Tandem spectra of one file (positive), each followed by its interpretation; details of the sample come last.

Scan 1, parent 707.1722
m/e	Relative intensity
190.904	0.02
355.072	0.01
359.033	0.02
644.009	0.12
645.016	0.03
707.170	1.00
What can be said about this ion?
Reads as siloxane background ion. A better scan would help confirm this. Elutes at 9.6 min.

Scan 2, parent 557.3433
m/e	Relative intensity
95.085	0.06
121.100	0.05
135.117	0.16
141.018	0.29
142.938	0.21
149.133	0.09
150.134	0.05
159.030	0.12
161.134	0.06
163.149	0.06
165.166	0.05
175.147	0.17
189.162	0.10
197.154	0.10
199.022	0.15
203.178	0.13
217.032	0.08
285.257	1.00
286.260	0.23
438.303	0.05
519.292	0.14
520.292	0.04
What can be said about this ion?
By mass alone: 141.018 C6H5O4+, 135.117 C10H15+, 95.085 C7H11+. Elutes at 5.1 min.

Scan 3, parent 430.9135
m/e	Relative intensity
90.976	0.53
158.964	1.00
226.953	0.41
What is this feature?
Reads as inorganic or metal-containing ion. Elutes at 12.1 min.

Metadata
Organism: Homo sapiens
MS platform: maXis
Study design: Pregnant participants took a probiotic supplement intended to promote a vaginal microbiome associated with lower risk of spontaneous preterm birth. Vaginal swabs, rectal swabs and urine were collected before and after supplementation and profiled by untargeted LC-MS/MS.
Preparation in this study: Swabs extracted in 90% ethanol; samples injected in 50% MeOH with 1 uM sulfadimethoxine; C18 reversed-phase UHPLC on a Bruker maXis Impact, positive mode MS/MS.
Clinical group: pregnant
Method: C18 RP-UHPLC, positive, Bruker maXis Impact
Material: urine
Treatment: after probiotic supplement
Title: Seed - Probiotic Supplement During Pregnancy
